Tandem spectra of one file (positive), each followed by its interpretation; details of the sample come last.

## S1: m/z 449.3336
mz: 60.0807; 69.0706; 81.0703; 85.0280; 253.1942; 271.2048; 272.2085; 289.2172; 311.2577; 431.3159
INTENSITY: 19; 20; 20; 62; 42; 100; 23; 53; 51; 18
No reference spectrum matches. Ranked ion formulas (unconfirmed): C21H45N4O6+ (81% of fragment height). The first would be C21H44N4O6 as [M+H]+. If C21H45N4O6+: fragment formulas: 311.2577 C19H35O3+, 289.2172 C19H29O2+, 271.2048 C19H27O+, 85.0280 C4H5O2+, 81.0703 C6H9+, 69.0706 C5H9+, 60.0807 C3H10N+. It comes off at 904 s.

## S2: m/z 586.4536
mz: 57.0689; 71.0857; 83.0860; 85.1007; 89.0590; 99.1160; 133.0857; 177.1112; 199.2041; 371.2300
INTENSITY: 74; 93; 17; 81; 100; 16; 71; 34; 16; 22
[M+NH4]+ of C29H60O10; a weak lead is CCCCCCCCCCCOCCOCCOCCOCCOCCOCCOCCOCCOCCO or something close to it. Class: Organooxygen compounds. It comes off at 916 s.
Assigned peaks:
57.0689 = C4H9+
71.0857 = C5H11+
83.0860 = C6H11+
85.1007 = C6H13+
89.0590 = C4H9O2+
99.1160 = C7H15+
133.0857 = C6H13O3+
177.1112 = C8H17O4+
Ranked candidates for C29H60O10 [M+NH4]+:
CCCCCCCCCCCOCCOCCOCCOCCOCCOCCOCCOCCOCCO 0.59
other 0.41

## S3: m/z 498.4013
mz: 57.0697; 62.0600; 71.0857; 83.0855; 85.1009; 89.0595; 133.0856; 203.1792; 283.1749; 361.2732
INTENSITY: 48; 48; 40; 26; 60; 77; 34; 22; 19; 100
Ion formula C25H56NO8+; adduct and structure open. This scan alone may not settle the call. It comes off at 917 s.
Assigned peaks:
57.0697 = C4H9+
71.0857 = C5H11+
83.0855 = C6H11+
85.1009 = C6H13+
89.0595 = C4H9O2+
133.0856 = C6H13O3+
203.1792 = C15H23+
283.1749 = C12H27O7+

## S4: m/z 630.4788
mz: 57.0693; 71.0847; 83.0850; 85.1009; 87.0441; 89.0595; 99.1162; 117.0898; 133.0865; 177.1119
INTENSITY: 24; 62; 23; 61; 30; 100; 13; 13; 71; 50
[M+NH4]+ of C31H64O11; a weak lead is CCCCCCCCCCCOCCOCCOCCOCCOCCOCCOCCOCCOCCOCCO or something close to it. Class: Organooxygen compounds. It comes off at 917 s.
Assigned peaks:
57.0693 = C4H9+
71.0847 = C5H11+
83.0850 = C6H11+
85.1009 = C6H13+
87.0441 = C4H7O2+
89.0595 = C4H9O2+
99.1162 = C7H15+
133.0865 = C6H13O3+
177.1119 = C8H17O4+
Ranked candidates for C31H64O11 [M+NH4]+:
CCCCCCCCCCCOCCOCCOCCOCCOCCOCCOCCOCCOCCOCCO 0.57
other 0.43

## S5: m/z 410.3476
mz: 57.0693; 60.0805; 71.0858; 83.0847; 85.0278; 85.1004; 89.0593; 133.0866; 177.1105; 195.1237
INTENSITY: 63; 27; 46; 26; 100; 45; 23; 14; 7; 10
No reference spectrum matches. No formula scored well. Low-mass fragments fit 133.0866 C6H13O3+, 89.0593 C4H9O2+, 85.1004 C6H13+, 85.0278 C4H5O2+, 83.0847 C6H11+, 71.0858 C5H11+, 60.0805 C3H10N+, 57.0693 C4H9+. It comes off at 917 s.

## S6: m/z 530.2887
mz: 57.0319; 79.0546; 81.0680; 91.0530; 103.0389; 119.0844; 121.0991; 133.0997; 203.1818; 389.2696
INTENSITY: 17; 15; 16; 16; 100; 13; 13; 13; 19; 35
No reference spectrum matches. No formula scored well. Mass differences fit C2H8NO4P to 389.2696. Low-mass fragments fit 103.0389 C4H7O3+, 79.0546 C6H7+. It comes off at 918 s.

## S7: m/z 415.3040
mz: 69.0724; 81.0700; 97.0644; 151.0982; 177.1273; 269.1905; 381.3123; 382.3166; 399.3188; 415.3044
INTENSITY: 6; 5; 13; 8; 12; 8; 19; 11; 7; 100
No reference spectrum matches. No formula scored well. Low-mass fragments fit 81.0700 C6H9+. It comes off at 921 s.

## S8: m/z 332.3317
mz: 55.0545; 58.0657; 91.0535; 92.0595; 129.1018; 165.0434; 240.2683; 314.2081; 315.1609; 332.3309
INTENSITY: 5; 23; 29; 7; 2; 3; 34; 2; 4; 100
[M]+ of C23H42N; a weak lead is Benzyl-dimethyl-tetradecylammonium, CCCCCCCCCCCCCC[N+](C)(C)Cc1ccccc1 or something close to it. The call may need more than this one scan. It comes off at 921 s.
Assigned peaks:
55.0545 = C4H7+
58.0657 = C3H8N+
91.0535 = C7H7+
240.2683 = C16H34N+ (C7H8 lost)
332.3309 = precursor
Ranked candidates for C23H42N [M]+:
Benzyl-dimethyl-tetradecylammonium, CCCCCCCCCCCCCC[N+](C)(C)Cc1ccccc1 0.57
other 0.43

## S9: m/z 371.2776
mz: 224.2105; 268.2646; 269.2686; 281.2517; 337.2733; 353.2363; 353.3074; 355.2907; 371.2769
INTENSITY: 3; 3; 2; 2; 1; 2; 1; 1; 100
Ion formula C19H40NaO5+; adduct and structure open. Another ion of the same compound would help confirm this. It comes off at 921 s.

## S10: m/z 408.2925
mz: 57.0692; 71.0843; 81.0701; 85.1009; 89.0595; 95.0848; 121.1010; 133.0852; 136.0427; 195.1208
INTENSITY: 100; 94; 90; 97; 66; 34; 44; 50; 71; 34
Best ion formula, uncertain: C24H42NO2S+. It comes off at 926 s.
Assigned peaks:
57.0692 = C4H9+
81.0701 = C6H9+
85.1009 = C6H13+
95.0848 = C7H11+
121.1010 = C9H13+
136.0427 = C4H10NO2S+
195.1208 = C12H19S+
Ranked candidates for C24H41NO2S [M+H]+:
COC(=O)C(CS)NCC=C(C)CCC=C(C)CCC=C(C)CCC=C(C)C 0.07
COCCNC(=S)OCC=C(C)CCC=C(C)CCC=C(C)CCC=C(C)C 0.06
COC(=O)C(N)CSCC=C(C)CCC=C(C)CCC=C(C)CCC=C(C)C 0.04
other 0.83

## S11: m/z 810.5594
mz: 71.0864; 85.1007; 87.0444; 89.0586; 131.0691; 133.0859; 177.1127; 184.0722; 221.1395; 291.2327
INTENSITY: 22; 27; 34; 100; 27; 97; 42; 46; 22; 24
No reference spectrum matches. No formula scored well. Low-mass fragments fit 133.0859 C6H13O3+, 87.0444 C4H7O2+, 85.1007 C6H13+. It comes off at 927 s.

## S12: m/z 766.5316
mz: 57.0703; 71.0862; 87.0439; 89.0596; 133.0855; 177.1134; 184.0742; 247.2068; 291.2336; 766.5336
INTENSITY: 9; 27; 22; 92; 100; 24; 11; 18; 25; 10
[M+NH4]+ of C39H72O13; a weak lead is CCCCCCCCCc1ccc(OCCOCCOCCOCCOCCOCCOCCOCCOCCOCCOCCOCCO)cc1 or something close to it. It comes off at 928 s.
Assigned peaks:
57.0703 = C4H9+
71.0862 = C5H11+
87.0439 = C4H7O2+
89.0596 = C4H9O2+
133.0855 = C6H13O3+
247.2068 = C17H27O+
766.5336 = precursor
Ranked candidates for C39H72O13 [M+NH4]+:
CCCCCCCCCc1ccc(OCCOCCOCCOCCOCCOCCOCCOCCOCCOCCOCCOCCO)cc1 0.33
CCCCCCC(C)(C)c1ccc(OCCOCCOCCOCCOCCOCCOCCOCCOCCOCCOCCOCCO)cc1 0.04
other 0.63

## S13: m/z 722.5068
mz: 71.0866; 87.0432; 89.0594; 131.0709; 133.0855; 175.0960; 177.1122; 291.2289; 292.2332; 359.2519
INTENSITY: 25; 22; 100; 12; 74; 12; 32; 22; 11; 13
[M+NH4]+ of C37H68O12; a weak lead is CCCCCCCCCc1ccc(OCCOCCOCCOCCOCCOCCOCCOCCOCCOCCOCCO)cc1 or something close to it. Class: Phenol ethers. This scan alone may not settle the call. It comes off at 929 s.
Assigned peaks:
87.0432 = C4H7O2+
89.0594 = C4H9O2+
131.0709 = C6H11O3+
133.0855 = C6H13O3+
175.0960 = C8H15O4+
177.1122 = C8H17O4+
Ranked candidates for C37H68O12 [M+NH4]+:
CCCCCCCCCc1ccc(OCCOCCOCCOCCOCCOCCOCCOCCOCCOCCOCCO)cc1 0.33
CCCCCCC(C)(C)c1ccc(OCCOCCOCCOCCOCCOCCOCCOCCOCCOCCOCCO)cc1 0.10
CCC(C)CCC(CC)c1ccc(OCCOCCOCCOCCOCCOCCOCCOCCOCCOCCOCCO)cc1 0.05
other 0.52

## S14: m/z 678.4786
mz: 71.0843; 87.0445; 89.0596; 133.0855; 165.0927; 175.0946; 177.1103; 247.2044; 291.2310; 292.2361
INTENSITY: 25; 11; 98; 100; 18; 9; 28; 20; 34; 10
[M+NH4]+ of C35H64O11; a weak lead is CC(C)CCCCCCc1ccc(OCCOCCOCCOCCOCCOCCOCCOCCOCCOCCO)cc1 or something close to it. Class: Phenol ethers. It comes off at 930 s.
Assigned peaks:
87.0445 = C4H7O2+
89.0596 = C4H9O2+
133.0855 = C6H13O3+
247.2044 = C17H27O+
291.2310 = C19H31O2+
Ranked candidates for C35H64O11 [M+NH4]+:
CCCCCCCCCc1ccc(OCCOCCOCCOCCOCCOCCOCCOCCOCCOCCO)cc1 0.29
CCCCCCC(C)(C)c1ccc(OCCOCCOCCOCCOCCOCCOCCOCCOCCOCCO)cc1 0.14
CC(C)C(C)CC(C)(C)c1ccc(OCCOCCOCCOCCOCCOCCOCCOCCOCCOCCO)cc1 0.06
CC(C)CCCCCCc1ccc(OCCOCCOCCOCCOCCOCCOCCOCCOCCOCCO)cc1 0.03
other 0.48

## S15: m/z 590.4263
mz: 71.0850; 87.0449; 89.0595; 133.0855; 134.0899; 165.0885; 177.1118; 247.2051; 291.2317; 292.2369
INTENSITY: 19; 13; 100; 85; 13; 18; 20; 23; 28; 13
[M+NH4]+ of C31H56O9; a weak lead is CCCCCCCCCc1ccc(OCCOCCOCCOCCOCCOCCOCCOCCO)cc1 or something close to it. Class: Phenol ethers. It comes off at 933 s.
Assigned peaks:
71.0850 = C5H11+
87.0449 = C4H7O2+
247.2051 = C17H27O+
291.2317 = C19H31O2+
Ranked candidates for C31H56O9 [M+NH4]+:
CCCCCCCCCc1ccc(OCCOCCOCCOCCOCCOCCOCCOCCO)cc1 0.42
CCCCCCC(C)(C)c1ccc(OCCOCCOCCOCCOCCOCCOCCOCCO)cc1 0.07
CCC(C)CCC(CC)c1ccc(OCCOCCOCCOCCOCCOCCOCCOCCO)cc1 0.03
other 0.48

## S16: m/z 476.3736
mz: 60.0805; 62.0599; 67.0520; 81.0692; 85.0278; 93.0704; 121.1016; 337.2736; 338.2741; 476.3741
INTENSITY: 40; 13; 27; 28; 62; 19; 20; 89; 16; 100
Best ion formula, uncertain: C29H50NO4+. Class: Fatty Acyls. It comes off at 933 s.
Assigned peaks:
60.0805 = C3H10N+
62.0599 = C2H8NO+
81.0692 = C6H9+
85.0278 = C4H5O2+
93.0704 = C7H9+
121.1016 = C9H13+
337.2736 = C21H37O3+
476.3741 = precursor

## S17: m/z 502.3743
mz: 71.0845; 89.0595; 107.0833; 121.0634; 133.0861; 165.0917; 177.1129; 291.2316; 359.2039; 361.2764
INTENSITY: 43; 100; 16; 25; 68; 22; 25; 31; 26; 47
[M+NH4]+ of C27H48O7; best candidate, uncertain: CCCCCCCCCc1ccc(OCCOCCOCCOCCOCCOCCO)cc1. Class: Phenol ethers. It comes off at 935 s.
Assigned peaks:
165.0917 = C10H13O2+
Ranked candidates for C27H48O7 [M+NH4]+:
CCCCCCCCCc1ccc(OCCOCCOCCOCCOCCOCCO)cc1 0.67
CCCCCCCCCc1ccccc1OCCOCCOCCOCCOCCOCCO 0.06
CCCCCCC(C)(C)c1ccc(OCCOCCOCCOCCOCCOCCO)cc1 0.03
other 0.24

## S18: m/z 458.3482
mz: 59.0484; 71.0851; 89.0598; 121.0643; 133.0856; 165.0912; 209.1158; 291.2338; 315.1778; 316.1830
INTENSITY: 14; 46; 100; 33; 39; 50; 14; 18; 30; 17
[M+NH4]+ of C25H44O6; a weak lead is CCCCCCCCCc1ccc(OCCOCCOCCOCCOCCO)cc1 or something close to it. It comes off at 937 s.
Assigned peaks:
59.0484 = C3H7O+
71.0851 = C5H11+
121.0643 = C8H9O+
165.0912 = C10H13O2+
Ranked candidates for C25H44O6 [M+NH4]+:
CCCCCCCCCc1ccc(OCCOCCOCCOCCOCCO)cc1 0.17
CCCCCCC(C)(C)c1ccc(OCCOCCOCCOCCOCCO)cc1 0.13
other 0.70

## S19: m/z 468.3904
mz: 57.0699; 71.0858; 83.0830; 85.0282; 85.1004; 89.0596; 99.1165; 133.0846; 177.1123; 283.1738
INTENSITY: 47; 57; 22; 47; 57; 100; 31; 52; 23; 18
[M+NH4]+ of C24H50O7; a weak lead is Hexaethylene glycol monododecyl ether, CCCCCCCCCCCCOCCOCCOCCOCCOCCOCCO or something close to it. Class: Organooxygen compounds. It comes off at 937 s.
Assigned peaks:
57.0699 = C4H9+
71.0858 = C5H11+
85.0282 = C4H5O2+
85.1004 = C6H13+
99.1165 = C7H15+
283.1738 = C12H27O7+
Ranked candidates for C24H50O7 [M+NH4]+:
Hexaethylene glycol monododecyl ether, CCCCCCCCCCCCOCCOCCOCCOCCOCCOCCO 0.33
other 0.67

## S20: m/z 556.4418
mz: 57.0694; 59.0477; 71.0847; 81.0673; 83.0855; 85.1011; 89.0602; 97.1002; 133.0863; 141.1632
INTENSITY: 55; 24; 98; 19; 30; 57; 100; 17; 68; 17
[M+NH4]+ of C28H58O9; a weak lead is CCCCCCCCCCOCC(C)OCC(C)OCCOCCOCCOCCOCCOCCO or something close to it. It comes off at 941 s.
Assigned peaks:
57.0694 = C4H9+
71.0847 = C5H11+
83.0855 = C6H11+
85.1011 = C6H13+
89.0602 = C4H9O2+
97.1002 = C7H13+
133.0863 = C6H13O3+
141.1632 = C10H21+
Ranked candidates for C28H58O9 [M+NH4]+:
CCCCCCCCCCOCC(C)OCC(C)OCCOCCOCCOCCOCCOCCO 0.43
Octaethylene glycol monododecyl ether, CCCCCCCCCCCCOCCOCCOCCOCCOCCOCCOCCOCCO 0.05
other 0.52

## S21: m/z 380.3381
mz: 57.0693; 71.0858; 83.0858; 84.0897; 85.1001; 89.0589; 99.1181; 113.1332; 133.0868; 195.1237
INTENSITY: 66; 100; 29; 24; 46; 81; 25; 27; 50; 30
Likely formula C20H42O5 ([M+NH4]+, ion C20H46NO5+). Class: Organooxygen compounds. This scan alone may not settle the call. It comes off at 942 s.
Assigned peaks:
57.0693 = C4H9+
71.0858 = C5H11+
83.0858 = C6H11+
113.1332 = C8H17+

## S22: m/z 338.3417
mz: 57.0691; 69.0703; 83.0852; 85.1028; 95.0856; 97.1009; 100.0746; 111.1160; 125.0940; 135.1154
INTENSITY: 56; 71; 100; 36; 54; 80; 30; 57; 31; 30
Ion formula C22H44NO+; adduct and structure open. This scan alone may not settle the call. It comes off at 942 s.
Assigned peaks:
57.0691 = C4H9+
69.0703 = C5H9+
83.0852 = C6H11+
95.0856 = C7H11+
97.1009 = C7H13+
111.1160 = C8H15+

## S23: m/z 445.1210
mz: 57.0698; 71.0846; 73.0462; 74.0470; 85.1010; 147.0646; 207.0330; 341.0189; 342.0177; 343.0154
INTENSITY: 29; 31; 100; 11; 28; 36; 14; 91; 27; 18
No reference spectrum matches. No formula scored well. Low-mass fragments fit 85.1010 C6H13+, 71.0846 C5H11+, 57.0698 C4H9+. It comes off at 945 s.

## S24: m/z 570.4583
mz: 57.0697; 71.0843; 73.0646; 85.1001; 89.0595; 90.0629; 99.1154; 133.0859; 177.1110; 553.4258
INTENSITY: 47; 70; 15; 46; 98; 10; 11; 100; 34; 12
Best ion formula, uncertain: C29H64NO9+. The call may need more than this one scan. It comes off at 954 s.
Assigned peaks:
57.0697 = C4H9+
73.0646 = C4H9O+
89.0595 = C4H9O2+
133.0859 = C6H13O3+
Ranked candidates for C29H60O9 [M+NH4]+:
CCCCCCCCCCCCCOCCOCCOCCOCCOCCOCCOCCOCCO 0.15
other 0.85

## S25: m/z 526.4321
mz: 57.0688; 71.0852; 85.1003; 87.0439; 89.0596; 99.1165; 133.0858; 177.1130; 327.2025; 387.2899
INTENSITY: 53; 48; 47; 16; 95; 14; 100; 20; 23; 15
Likely formula C27H56O8 ([M+NH4]+, ion C27H60NO8+). It comes off at 955 s.
Assigned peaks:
71.0852 = C5H11+
85.1003 = C6H13+
87.0439 = C4H7O2+
99.1165 = C7H15+
327.2025 = C14H31O8+
Ranked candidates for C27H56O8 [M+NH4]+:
CCCCCCCCCCCCCOCCOCCOCCOCCOCCOCCOCCO 0.30
CC(C)CCCCCCCCCCOCCOCCOCCOCCOCCOCCOCCO 0.09
other 0.61

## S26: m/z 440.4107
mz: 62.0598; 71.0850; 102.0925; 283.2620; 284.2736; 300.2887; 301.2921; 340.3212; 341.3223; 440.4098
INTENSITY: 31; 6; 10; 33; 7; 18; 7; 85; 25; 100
Likely formula C27H53NO3 ([M+H]+, ion C27H54NO3+). It comes off at 955 s.
Assigned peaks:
62.0598 = C2H8NO+
71.0850 = C5H11+
283.2620 = C18H35O2+
300.2887 = C18H38NO2+
340.3212 = C21H42NO2+
440.4098 = precursor
Ranked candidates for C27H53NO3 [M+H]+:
CCCCCCCCCCCCCCCC(=O)OCCN1C(C)(C)CC(O)CC1(C)C (in silico) 0.20
other 0.80

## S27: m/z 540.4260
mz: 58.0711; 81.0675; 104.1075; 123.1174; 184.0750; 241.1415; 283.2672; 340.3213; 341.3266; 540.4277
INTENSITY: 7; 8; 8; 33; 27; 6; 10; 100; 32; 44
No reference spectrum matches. No formula scored well. Low-mass fragments fit 123.1174 C9H15+, 104.1075 C5H14NO+. It comes off at 957 s.

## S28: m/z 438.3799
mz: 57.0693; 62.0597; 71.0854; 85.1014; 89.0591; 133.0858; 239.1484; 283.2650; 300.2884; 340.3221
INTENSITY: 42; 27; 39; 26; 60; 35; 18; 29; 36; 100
Best ion formula, uncertain: C23H52NO6+. It comes off at 958 s.
Assigned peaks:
57.0693 = C4H9+
71.0854 = C5H11+
85.1014 = C6H13+
239.1484 = C10H23O6+
340.3221 = C21H42NO2+ (C2H10O4 lost)

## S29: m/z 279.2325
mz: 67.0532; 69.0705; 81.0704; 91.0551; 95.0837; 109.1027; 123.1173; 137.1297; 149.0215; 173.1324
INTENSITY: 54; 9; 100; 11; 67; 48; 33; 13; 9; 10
Ion formula C18H31O2+; adduct and structure open. Class: Fatty Acyls. This scan alone may not settle the call. It comes off at 958 s.
Assigned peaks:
67.0532 = C5H7+
69.0705 = C5H9+
81.0704 = C6H9+
91.0551 = C7H7+
123.1173 = C9H15+

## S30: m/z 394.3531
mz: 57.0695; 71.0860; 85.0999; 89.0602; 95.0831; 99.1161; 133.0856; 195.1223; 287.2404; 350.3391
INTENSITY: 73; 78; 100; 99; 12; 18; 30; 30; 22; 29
Likely formula C21H44O5 ([M+NH4]+, ion C21H48NO5+). Class: Organooxygen compounds. It comes off at 959 s.
Assigned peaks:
57.0695 = C4H9+
71.0860 = C5H11+
99.1161 = C7H15+
195.1223 = C8H19O5+
Ranked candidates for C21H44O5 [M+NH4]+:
2-[2-[2-(2-tridecoxyethoxy)ethoxy]ethoxy]ethanol, CCCCCCCCCCCCCOCCOCCOCCOCCO 0.44
2-[2-[2-[2-(11-methyldodecoxy)ethoxy]ethoxy]ethoxy]ethanol, CC(C)CCCCCCCCCCOCCOCCOCCOCCO 0.05
2-[2-[2-(2-tridecan-6-yloxyethoxy)ethoxy]ethoxy]ethanol, CCCCCCCC(CCCCC)OCCOCCOCCOCCO 0.04
other 0.47

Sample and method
Organism: Homo sapiens
Mass spectrometer: 6545 Q-TOF LC/MS
Material: lung cancer cell lysate
Strain: A549
Title: Metabolomics Workbench ST001610 - GNPS Control (DMSO 0.1%; v/v) and 10 uM DRB18 treated A549 lung cancer cells in vitro for 48 hours
Tags: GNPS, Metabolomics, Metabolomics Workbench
